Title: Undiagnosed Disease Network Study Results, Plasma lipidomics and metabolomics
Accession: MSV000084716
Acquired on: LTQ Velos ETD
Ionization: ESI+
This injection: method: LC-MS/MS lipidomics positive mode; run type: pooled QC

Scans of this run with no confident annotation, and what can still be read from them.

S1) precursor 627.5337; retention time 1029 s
91.0539	18	C7H7+
93.0696	13	C7H9+
95.0853	32	C7H11+
97.1009	10	C7H13+
105.0697	16	C8H9+
107.0854	7	C8H11+
109.1010	19	C8H13+
111.1167	6	C8H15+
117.0697	8	C9H9+
119.0855	24	C9H11+
121.1011	10	C9H13+
123.1168	10	C9H15+
131.0855	9	C10H11+
133.1012	17	C10H13+
145.1013	6	C11H13+
147.1169	8	C11H15+
171.1167	6	C13H15+
203.1794	23	C15H23+
267.2682	7	C18H35O+
341.3047	100	C21H41O3+
395.3149	11	C24H43O4+
627.5344	43	precursor
Call: Ion formula probably C41H71O4+.

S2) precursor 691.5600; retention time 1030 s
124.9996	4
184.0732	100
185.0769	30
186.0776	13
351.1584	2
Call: Likely inorganic or metal-containing ion. This scan alone may not settle the call.

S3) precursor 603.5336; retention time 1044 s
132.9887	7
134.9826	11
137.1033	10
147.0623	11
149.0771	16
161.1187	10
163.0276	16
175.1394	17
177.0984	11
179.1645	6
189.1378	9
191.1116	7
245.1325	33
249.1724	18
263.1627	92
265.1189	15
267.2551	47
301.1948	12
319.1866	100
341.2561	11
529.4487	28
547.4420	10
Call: Ion formula probably C39H71O4+. This scan alone may not settle the call. Much of the strong signal is not assigned to this ion.

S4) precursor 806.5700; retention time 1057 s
183.9974	34
621.4750	5
622.4615	24	C36H65NO5P+
623.4572	9
744.9459	1
745.7889	18
746.4857	100	C43H71O8P+•
747.4270	38
Call: C46H81NO8P+; most likely C46H80NO8P as [M+H]+. No structure assigned. Likely class: Glycerophospholipids. This scan alone may not settle the call.

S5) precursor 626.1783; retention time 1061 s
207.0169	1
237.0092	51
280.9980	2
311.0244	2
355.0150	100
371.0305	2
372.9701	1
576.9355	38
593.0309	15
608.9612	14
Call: Likely siloxane background ion. This scan alone may not settle the call.

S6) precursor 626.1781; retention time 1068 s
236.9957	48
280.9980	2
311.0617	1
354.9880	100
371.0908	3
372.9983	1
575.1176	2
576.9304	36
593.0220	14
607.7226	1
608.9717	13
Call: Likely siloxane background ion. This scan alone may not settle the call.

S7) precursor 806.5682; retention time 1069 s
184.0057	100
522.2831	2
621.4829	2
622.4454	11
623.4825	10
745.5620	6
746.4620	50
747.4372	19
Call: Ion formula probably C46H81NO8P+.

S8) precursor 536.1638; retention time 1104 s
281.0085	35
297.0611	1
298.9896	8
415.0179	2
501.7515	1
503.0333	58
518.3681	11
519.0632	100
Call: Likely siloxane background ion. This scan alone may not settle the call.

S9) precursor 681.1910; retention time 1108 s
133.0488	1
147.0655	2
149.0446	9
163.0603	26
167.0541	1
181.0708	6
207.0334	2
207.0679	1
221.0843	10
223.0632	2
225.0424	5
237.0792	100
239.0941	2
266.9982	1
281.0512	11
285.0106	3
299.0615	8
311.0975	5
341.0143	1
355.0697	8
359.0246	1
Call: Formula candidates: C33H33N2O14+ 0.27. Fragments with one fitting formula: 163.0603 C6H11O5+, 149.0446 C5H9O5+. Often a marker: 163.0603 (hexose oxonium); isomers are possible.

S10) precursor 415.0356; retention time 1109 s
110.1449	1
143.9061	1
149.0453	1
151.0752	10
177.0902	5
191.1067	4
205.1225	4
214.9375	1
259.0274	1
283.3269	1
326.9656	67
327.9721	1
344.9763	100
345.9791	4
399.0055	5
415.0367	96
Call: Likely inorganic or metal-containing ion.

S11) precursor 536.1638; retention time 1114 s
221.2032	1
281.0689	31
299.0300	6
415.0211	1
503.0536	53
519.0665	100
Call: Likely siloxane background ion. This scan alone may not settle the call.

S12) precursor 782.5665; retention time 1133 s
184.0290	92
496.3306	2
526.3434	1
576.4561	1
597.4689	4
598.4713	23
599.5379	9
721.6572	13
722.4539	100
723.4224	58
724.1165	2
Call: Ion formula probably C44H81NO8P+. This scan alone may not settle the call. Much of the strong signal is not assigned to this ion.

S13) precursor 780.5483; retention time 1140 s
95.0854	2
109.1010	2
123.1172	2
146.9818	100	C2H5NaO4P+
184.0732	4
239.2371	2
263.2368	2
441.2371	2
465.2370	6	C23H39NaO6P+
478.3272	1
502.3295	2
575.5037	47	C37H67O4+
597.4854	74
721.4775	16	C39H71NaO8P+ loss of C3H9N
780.5519	5	precursor
Call: C42H80NNaO8P+; most likely C42H80NO8P as [M+Na]+. No structure assigned. Likely class: Glycerophospholipids.

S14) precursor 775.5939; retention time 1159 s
95.0854	1
146.9819	100
184.0735	4
225.2216	2
272.2968	3
427.2227	2
464.3136	1
474.2978	6	C24H45NO6P+
511.3886	2
570.5481	54
591.5234	2
592.5295	77	C37H70NO4+
716.5224	26	C39H75NO8P+ loss of C3H9N
775.5959	10	precursor
Call: Ion formula probably C42H84N2O8P+. Likely class: Glycerophospholipids. This scan alone may not settle the call.

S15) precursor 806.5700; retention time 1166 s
146.9818	44	C2H5NaO4P+
184.0733	7
491.2528	2
601.5195	25	C39H69O4+
623.5012	100
747.4934	62	C41H73NaO8P+ loss of C3H9N
806.5668	38	precursor
Call: Probably PC 36:3, C44H82NO8P, as [M+Na]+.

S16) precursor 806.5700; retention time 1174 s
146.9818	49	C2H5NaO4P+
184.0733	7
491.2542	3
528.3450	1
601.5195	27	C39H69O4+
623.5012	100
747.4935	50	C41H73NaO8P+ loss of C3H9N
806.5671	27	precursor
Call: Probably PC 36:3, C44H82NO8P, as [M+Na]+.

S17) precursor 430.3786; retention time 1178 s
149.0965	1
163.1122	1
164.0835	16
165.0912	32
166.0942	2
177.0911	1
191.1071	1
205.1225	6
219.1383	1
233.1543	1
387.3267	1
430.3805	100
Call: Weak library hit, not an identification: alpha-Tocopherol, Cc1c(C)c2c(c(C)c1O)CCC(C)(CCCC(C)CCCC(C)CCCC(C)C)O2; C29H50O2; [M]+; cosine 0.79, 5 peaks. Formula candidates: C25H53NO2P+ 0.12. Fragments with one fitting formula: 165.0912 C10H13O2+.

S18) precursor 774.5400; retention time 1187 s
184.0137	9
185.0436	2
292.2350	3
385.2089	33
390.2108	100
508.2175	2
633.4293	5	C37H62O6P+
649.4702	2
650.5345	2
715.3832	2
756.4614	12
Call: Ion formula C45H77NO7P+; adduct and structure open. Likely class: Glycerophospholipids. This scan alone may not settle the call.

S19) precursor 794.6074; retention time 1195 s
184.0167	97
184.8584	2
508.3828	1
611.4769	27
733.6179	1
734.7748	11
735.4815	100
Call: Ion formula probably C46H85NO7P+. This scan alone may not settle the call.

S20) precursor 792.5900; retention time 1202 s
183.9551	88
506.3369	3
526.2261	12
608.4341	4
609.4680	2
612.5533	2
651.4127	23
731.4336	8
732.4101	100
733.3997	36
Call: Ion formula C46H83NO7P+; adduct and structure open. Much of the strong signal is not assigned to this ion.

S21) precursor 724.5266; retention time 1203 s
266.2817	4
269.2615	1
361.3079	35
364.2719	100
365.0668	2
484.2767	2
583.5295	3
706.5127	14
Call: Ion formula probably C41H75NO7P+. This scan alone may not settle the call.

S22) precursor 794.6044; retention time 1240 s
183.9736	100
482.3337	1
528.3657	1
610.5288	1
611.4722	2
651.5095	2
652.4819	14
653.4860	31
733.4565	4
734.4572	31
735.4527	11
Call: Ion formula probably C46H85NO7P+. This scan alone may not settle the call. Much of the strong signal is not assigned to this ion.
